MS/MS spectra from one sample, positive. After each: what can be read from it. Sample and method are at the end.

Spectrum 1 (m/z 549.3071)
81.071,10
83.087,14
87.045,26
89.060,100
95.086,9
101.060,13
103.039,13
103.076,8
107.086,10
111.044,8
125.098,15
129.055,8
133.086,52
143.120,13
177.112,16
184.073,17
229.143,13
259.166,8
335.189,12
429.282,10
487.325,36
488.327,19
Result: Fragments with one fitting formula: 129.055 C6H9O3+, 111.044 C6H7O2+, 107.086 C8H11+, 103.076 C5H11O2+, 103.039 C4H7O3+, 101.060 C5H9O2+, 95.086 C7H11+, 89.060 C4H9O2+, 87.045 C4H7O2+, 81.071 C6H9+. Often a marker: 89.060 (polyethylene glycol unit); isomers are possible. Eluted at 239 s.

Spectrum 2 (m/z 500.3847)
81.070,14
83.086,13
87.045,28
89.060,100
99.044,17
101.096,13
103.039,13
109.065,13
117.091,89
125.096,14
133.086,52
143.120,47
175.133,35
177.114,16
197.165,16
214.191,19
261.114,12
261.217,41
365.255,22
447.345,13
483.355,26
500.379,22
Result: Fragments with one fitting formula: 125.096 C8H13O+, 117.091 C6H13O2+, 109.065 C7H9O+, 103.039 C4H7O3+, 101.096 C6H13O+, 99.044 C5H7O2+, 89.060 C4H9O2+, 87.045 C4H7O2+, 83.086 C6H11+, 81.070 C6H9+. Often a marker: 89.060 (polyethylene glycol unit); isomers are possible. Eluted at 230 s.

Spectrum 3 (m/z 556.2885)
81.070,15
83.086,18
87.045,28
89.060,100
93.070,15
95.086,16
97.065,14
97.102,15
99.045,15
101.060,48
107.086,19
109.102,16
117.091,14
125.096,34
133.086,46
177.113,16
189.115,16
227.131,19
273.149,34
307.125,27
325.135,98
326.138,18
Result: Fragments with one fitting formula: 125.096 C8H13O+, 117.091 C6H13O2+, 109.102 C8H13+, 107.086 C8H11+, 101.060 C5H9O2+, 99.045 C5H7O2+, 97.102 C7H13+, 97.065 C6H9O+, 95.086 C7H11+, 93.070 C7H9+, 89.060 C4H9O2+, 87.045 C4H7O2+, 83.086 C6H11+, 81.070 C6H9+. Often a marker: 89.060 (polyethylene glycol unit); isomers are possible. Eluted at 278 s.

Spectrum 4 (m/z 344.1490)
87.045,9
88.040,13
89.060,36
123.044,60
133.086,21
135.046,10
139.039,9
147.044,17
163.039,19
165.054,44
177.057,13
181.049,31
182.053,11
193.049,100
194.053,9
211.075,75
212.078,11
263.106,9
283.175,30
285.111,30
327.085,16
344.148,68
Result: Probably not a sample metabolite as such: calcium adduct ion, CaC13H26N3O5+. Eluted at 105 s.

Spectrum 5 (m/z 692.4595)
81.071,7 [C6H9+]
85.102,16 [C6H13+]
87.045,45 [C4H7O2+]
89.060,41 [C4H9O2+]
95.086,10 [C7H11+]
103.039,100 [C4H7O3+]
107.086,9 [C8H11+]
109.101,8 [C8H13+]
117.091,8 [C6H13O2+]
121.065,14 [C8H9O+]
131.070,16 [C6H11O3+]
133.086,28
147.067,11
147.082,9
149.096,7 [C10H13O+]
165.091,9 [C10H13O2+]
175.097,11 [C8H15O4+]
177.115,8
184.073,21 [C9H12O4+•]
247.205,20 [C17H27O+]
291.232,21 [C19H31O2+]
692.459,10 [C35H66NO12+ (precursor)]
Result: Tentatively CCCCCCCCCc1ccc(OCCOCCOCCOCCOCCOCCOCCOCCOCCOCC(=O)O)cc1 or a related isomer (C35H62O12, [M+NH4]+). Eluted at 325 s.
Chance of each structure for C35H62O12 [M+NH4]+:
- CCCCCCCCCc1ccc(OCCOCCOCCOCCOCCOCCOCCOCCOCCOCC(=O)O)cc1: 0.27
- CCC(C)CCC(CC)c1ccc(OCCOCCOCCOCCOCCOCCOCCOCCOCCOCC(=O)O)cc1: 0.03
- other: 0.70

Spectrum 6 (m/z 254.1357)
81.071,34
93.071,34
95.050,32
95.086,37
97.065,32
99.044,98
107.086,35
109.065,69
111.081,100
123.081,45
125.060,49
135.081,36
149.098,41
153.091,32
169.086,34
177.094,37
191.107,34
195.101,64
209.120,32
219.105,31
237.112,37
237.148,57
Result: Fragments with one fitting formula: 111.081 C7H11O+, 99.044 C5H7O2+, 97.065 C6H9O+, 95.086 C7H11+, 81.071 C6H9+. Eluted at 134 s.

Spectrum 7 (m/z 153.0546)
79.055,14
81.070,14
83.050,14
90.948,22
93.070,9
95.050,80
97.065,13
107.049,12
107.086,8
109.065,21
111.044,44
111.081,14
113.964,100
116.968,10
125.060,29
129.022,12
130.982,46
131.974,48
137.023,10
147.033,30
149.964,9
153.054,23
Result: The ion is C8H9O3+. Eluted at 33 s.

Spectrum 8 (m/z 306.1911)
86.098,5
95.050,2
97.066,3
125.061,2
127.041,8
132.103,3
143.072,7
147.078,7
169.088,6
173.082,4
175.074,6
187.096,100 [C9H15O4+]
188.100,11
219.136,3
306.191,35 [C14H28NO6+ (precursor)]
Result: Tentative composition C14H28NO6+. The call may need more than this one scan. Eluted at 43 s.

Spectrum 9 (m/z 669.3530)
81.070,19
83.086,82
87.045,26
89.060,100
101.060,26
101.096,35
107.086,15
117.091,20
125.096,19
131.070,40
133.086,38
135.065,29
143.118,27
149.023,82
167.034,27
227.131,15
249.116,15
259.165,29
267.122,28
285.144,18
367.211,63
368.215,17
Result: Fragments with one fitting formula: 131.070 C6H11O3+, 125.096 C8H13O+, 117.091 C6H13O2+, 107.086 C8H11+, 101.096 C6H13O+, 101.060 C5H9O2+, 89.060 C4H9O2+, 87.045 C4H7O2+, 83.086 C6H11+, 81.070 C6H9+. Often a marker: 89.060 (polyethylene glycol unit); isomers are possible. Eluted at 291 s.

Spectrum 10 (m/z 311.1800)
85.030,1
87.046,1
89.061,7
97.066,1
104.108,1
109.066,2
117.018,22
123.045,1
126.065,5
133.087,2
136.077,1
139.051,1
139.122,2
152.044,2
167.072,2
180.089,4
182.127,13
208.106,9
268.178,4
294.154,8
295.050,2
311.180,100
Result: Precursor loses NH3 to 294.154. Fragments with one fitting formula: 139.051 C6H7N2O2+. Eluted at 47 s.

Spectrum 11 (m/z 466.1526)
81.071,3
97.005,5 [CH6O3P+]
99.081,3
135.021,2
177.067,100 [C7H14O3P+]
178.071,8
255.054,2
273.064,4
407.226,9
408.227,4
449.125,48 [C15H32O9P3+ (NH3 lost)]
450.128,9
Result: Tentative composition C15H35NO9P3+. Another ion of the same compound would help confirm this. Eluted at 148 s.

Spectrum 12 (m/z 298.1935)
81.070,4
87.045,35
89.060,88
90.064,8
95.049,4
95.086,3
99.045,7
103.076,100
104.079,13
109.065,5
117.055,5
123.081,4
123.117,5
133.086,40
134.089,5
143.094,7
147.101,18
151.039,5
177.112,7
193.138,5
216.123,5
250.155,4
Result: [M+H]+ of C13H28O7; best candidate, uncertain: hexaethylene glycol monomethyl ether, COCCOCCOCCOCCOCCOCCO. What was isolated is the M+1 isotope of that ion. Eluted at 122 s.

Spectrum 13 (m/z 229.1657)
87.056,32 [C3H7N2O+]
95.086,12 [C7H11+]
98.976,11
107.086,12 [C8H11+]
109.066,10
111.081,11 [C7H11O+]
123.082,9
139.041,9
139.076,10 [C8H11O2+ (C2H10N4 lost)]
140.036,11
141.056,10
143.118,100 [C7H15N2O+ (C3H6N2O lost)]
144.121,10
167.073,23
167.109,9
181.052,23
195.065,15
196.136,15
197.045,24
212.140,41 [C10H18N3O2+ (NH3 lost)]
214.143,26
229.166,33 [C10H21N4O2+ (precursor)]
Result: C10H21N4O2+; most likely C10H20N4O2 as [M+H]+. No structure assigned. A better scan would help confirm this. Eluted at 93 s.
Chance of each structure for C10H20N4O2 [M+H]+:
- NCCCCCCNC(=O)N1CCNC1=O (in silico): 0.15
- O=C1NCCCCCCNC(=O)NCCN1 (in silico): 0.04
- other: 0.81

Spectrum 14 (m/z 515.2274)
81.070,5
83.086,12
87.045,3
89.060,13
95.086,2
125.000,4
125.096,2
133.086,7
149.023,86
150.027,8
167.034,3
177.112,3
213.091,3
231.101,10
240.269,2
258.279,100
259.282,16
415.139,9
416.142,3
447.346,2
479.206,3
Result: Tentative composition C28H35O9+. Some main peaks are unassigned, so the spectrum may be mixed. Eluted at 309 s.

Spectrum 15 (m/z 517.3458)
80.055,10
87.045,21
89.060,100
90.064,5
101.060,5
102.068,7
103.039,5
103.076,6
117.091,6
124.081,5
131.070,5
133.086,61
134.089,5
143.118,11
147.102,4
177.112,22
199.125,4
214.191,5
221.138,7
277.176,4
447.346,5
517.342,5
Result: Fragments with one fitting formula: 143.118 C7H15N2O+, 131.070 C6H11O3+, 117.091 C6H13O2+, 103.076 C5H11O2+, 103.039 C4H7O3+, 89.060 C4H9O2+, 87.045 C4H7O2+. Often a marker: 89.060 (polyethylene glycol unit); isomers are possible. Eluted at 206 s.

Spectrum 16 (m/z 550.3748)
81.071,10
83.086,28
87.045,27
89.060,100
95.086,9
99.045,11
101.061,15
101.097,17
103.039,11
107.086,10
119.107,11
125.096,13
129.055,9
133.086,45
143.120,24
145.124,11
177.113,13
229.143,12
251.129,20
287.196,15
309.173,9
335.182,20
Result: Fragments with one fitting formula: 129.055 C6H9O3+, 125.096 C8H13O+, 119.107 C6H15O2+, 107.086 C8H11+, 103.039 C4H7O3+, 101.097 C6H13O+, 99.045 C5H7O2+, 95.086 C7H11+, 89.060 C4H9O2+, 87.045 C4H7O2+, 83.086 C6H11+, 81.071 C6H9+. Often a marker: 89.060 (polyethylene glycol unit); isomers are possible. Eluted at 263 s.

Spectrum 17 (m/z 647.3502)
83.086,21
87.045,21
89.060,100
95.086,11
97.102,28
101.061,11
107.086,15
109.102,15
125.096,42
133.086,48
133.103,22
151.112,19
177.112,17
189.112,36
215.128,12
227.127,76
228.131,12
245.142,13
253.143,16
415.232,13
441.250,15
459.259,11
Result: Fragments with one fitting formula: 151.112 C10H15O+, 125.096 C8H13O+, 109.102 C8H13+, 107.086 C8H11+, 97.102 C7H13+, 95.086 C7H11+, 89.060 C4H9O2+, 87.045 C4H7O2+, 83.086 C6H11+. Often a marker: 89.060 (polyethylene glycol unit); isomers are possible. Eluted at 286 s.

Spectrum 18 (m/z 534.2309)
81.070,7 [C6H9+]
83.086,6 [C6H11+]
85.102,4 [C6H13+]
87.045,6 [C4H7O2+]
89.060,25 [C4H9O2+]
93.070,4
95.086,7 [C7H11+]
97.102,5 [C7H13+]
101.060,3
105.034,13 [C7H5O+]
107.086,5 [C8H11+]
109.101,6 [C8H13+]
113.060,6 [C6H9O2+]
121.065,5 [C8H9O+]
125.000,9
125.096,7 [C8H13O+]
133.086,15
149.060,100 [C9H9O2+]
150.063,11
177.112,4
193.086,20 [C11H13O3+]
307.117,3
Result: Tentative composition C27H36NO10+. Eluted at 313 s.
Chance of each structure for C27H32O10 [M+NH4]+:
- O=C(CCCC(=O)OCCOCCOC(=O)c1ccccc1)OCCOCCOC(=O)c1ccccc1 (in silico): 0.14
- other: 0.86

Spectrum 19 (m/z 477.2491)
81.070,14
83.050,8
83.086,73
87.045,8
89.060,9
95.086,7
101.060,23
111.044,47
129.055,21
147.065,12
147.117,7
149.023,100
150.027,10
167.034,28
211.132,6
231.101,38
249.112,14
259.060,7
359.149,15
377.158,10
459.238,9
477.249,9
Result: Formula candidates: C26H37O8+, score 0.73; C27H33N4O4+, score 0.25. Top candidate: [M+H]+ of C26H36O8. If C26H37O8+: main product ions: 459.238 C26H35O7+, 359.149 C20H23O6+, 259.060 C14H11O5+, 249.112 C14H17O4+, 231.101 C14H15O3+, 211.132 C12H19O3+, 167.034 C8H7O4+, 149.023 C8H5O3+, 147.117 C11H15+, 147.065 C6H11O4+, 129.055 C6H9O3+, 111.044 C6H7O2+, 101.060 C5H9O2+, 95.086 C7H11+, 89.060 C4H9O2+, 87.045 C4H7O2+, 83.086 C6H11+, 83.050 C5H7O+, 81.070 C6H9+. Eluted at 334 s.

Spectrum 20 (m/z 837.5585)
81.071,6
83.086,8 [C6H11+]
85.102,17 [C6H13+]
87.045,36 [C4H7O2+]
89.060,100 [C4H9O2+]
101.060,6 [C5H9O2+]
117.091,7 [C6H13O2+]
121.065,13 [C8H9O+]
131.070,14 [C6H11O3+]
133.086,63
135.080,6 [C9H11O+]
147.081,9 [C10H11O+]
149.096,9 [C10H13O+]
163.114,6
165.091,6 [C10H13O2+]
175.099,7
177.112,17 [C8H17O4+]
184.073,7
247.206,15 [C17H27O+]
291.232,19 [C19H31O2+]
447.348,6 [C28H47O4+]
837.555,47 [C43H81O15+ (precursor)]
Result: Tentatively CCCCCCCCCc1ccc(OCCOCCOCCOCCOCCOCCOCCOCCOCCOCCOCCOCCOCCOCCO)cc1 or a related isomer (C43H80O15, [M+H]+). Class: Phenol ethers. Eluted at 325 s.
Chance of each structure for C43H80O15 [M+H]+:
- CCCCCCCCCc1ccc(OCCOCCOCCOCCOCCOCCOCCOCCOCCOCCOCCOCCOCCOCCO)cc1: 0.42
- CCC(C)CCC(CC)c1ccc(OCCOCCOCCOCCOCCOCCOCCOCCOCCOCCOCCOCCOCCOCCO)cc1: 0.03
- other: 0.55

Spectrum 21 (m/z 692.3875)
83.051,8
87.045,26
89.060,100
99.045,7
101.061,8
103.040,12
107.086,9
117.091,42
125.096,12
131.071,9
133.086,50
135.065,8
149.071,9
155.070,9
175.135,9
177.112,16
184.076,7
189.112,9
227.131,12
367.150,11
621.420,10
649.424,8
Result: Fragments with one fitting formula: 155.070 C8H11O3+, 131.071 C6H11O3+, 125.096 C8H13O+, 117.091 C6H13O2+, 107.086 C8H11+, 103.040 C4H7O3+, 89.060 C4H9O2+, 87.045 C4H7O2+. Often a marker: 89.060 (polyethylene glycol unit); isomers are possible. Eluted at 250 s.

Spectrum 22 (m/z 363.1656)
83.050,4 [C5H7O+]
89.060,2
99.044,2
101.060,4 [C5H9O2+]
111.044,11 [C6H7O2+]
127.075,2
129.055,4
155.070,29 [C8H11O3+]
156.074,3
167.070,6 [C9H11O3+]
173.081,100 [C8H13O4+]
174.084,11
217.107,29 [C10H17O5+]
218.110,4
243.159,2
345.154,15 [C16H25O8+ (H2O lost)]
346.158,3
Result: [M+H]+ of C16H26O9; best candidate, uncertain: O=C(O)CCCCC(=O)OCCOCCOC(=O)CCCCC(=O)O. Class: Carboxylic acids and derivatives. Eluted at 181 s.
Chance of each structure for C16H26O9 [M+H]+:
- O=C(O)CCCCC(=O)OCCOCCOC(=O)CCCCC(=O)O: 0.56
- other: 0.44

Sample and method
Organism or sample type: Homo sapiens
Mass spectrometer: Q Exactive
Preparation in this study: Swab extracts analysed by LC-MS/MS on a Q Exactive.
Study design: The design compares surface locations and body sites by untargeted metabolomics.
Material: skin swab
Study: MS Human habitat Group 3
Accession: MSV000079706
